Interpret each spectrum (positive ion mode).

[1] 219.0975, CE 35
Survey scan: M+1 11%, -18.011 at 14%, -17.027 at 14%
• "219.0977","297" C8H15N2O5+ precursor
• "202.0713","346" C8H12NO5+
• "201.0869","235" C8H13N2O4+
• "174.0587","363"
• "156.1020","406"
• "156.0656","566" C7H10NO3+
• "145.0320","999"
• "133.0609","285" C4H9N2O3+
• "130.0864","234" C6H12NO2+
• "130.0500","515" C5H8NO3+
• "129.1025","452" C6H13N2O+
• "90.0555","829" C3H8NO2+
• "84.0814","670" C5H10N+
• "84.0450","827" C4H6NO+
ID: C8H15N2O5+; most likely C8H14N2O5 as [M+H]+. No structure assigned. Class: Carboxylic acids and derivatives. Confidence 0.98. RT 8.4 min.
Structure candidates for C8H14N2O5 [M+H]+, most likely first: CC(NC(=O)CCC(N)C(=O)O)C(=O)O (11%) | not listed (89%)

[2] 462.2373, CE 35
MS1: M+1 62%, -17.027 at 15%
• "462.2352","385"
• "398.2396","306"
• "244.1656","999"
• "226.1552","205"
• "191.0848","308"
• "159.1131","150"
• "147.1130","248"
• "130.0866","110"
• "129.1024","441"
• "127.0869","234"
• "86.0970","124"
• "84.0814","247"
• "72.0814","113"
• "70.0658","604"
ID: Fragments with one fitting formula: 159.1131 C7H15N2O2+, 147.1130 C6H15N2O2+, 130.0866 C6H12NO2+, 129.1024 C6H13N2O+, 127.0869 C6H11N2O+, 86.0970 C5H12N+, 84.0814 C5H10N+, 72.0814 C4H10N+, 70.0658 C4H8N+. No formula scored well. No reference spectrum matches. RT 8.4 min.

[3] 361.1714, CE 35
• "262.1035","192" C9H16N3O6+
• "214.1188","178" C9H16N3O3+
• "187.1078","211" C8H15N2O3+
• "186.1236","329" C8H16N3O2+
• "175.1191","526" C6H15N4O2+
• "169.0973","206" C8H13N2O2+
• "159.1129","370" C7H15N2O2+
• "147.1128","205" C6H15N2O2+
• "133.0610","200" C4H9N2O3+
• "129.1024","999" C6H13N2O+
• "84.0814","737" C5H10N+
• "84.0451","177" C4H6NO+
• "72.0815","992" C4H10N+
• "70.0658","202" C4H8N+
ID: [M+H]+ of C14H24N4O7; a weak lead is Val-Asn-Glu, CC(C)C(N)C(=O)NC(CC(N)=O)C(=O)NC(CCC(=O)O)C(=O)O or something close to it. Confidence 0.51. The spectrum may be mixed. RT 8.5 min.
Structure candidates for C14H24N4O7 [M+H]+, most likely first: Val-Asn-Glu, CC(C)C(N)C(=O)NC(CC(N)=O)C(=O)NC(CCC(=O)O)C(=O)O (14%) | not listed (86%)

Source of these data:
Organism or sample type: Bacteroides thetaiotaomicron
Instrument: Thermo Q-Exactive HF
Study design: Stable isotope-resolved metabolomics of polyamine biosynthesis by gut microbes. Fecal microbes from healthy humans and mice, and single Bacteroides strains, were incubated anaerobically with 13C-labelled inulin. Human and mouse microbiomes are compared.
Time: 24 h
Material: microbial cells
Treatment: 13C-labelled inulin tracer
Strain: ATCC 29148
Method: HILIC-HRMS
Dataset: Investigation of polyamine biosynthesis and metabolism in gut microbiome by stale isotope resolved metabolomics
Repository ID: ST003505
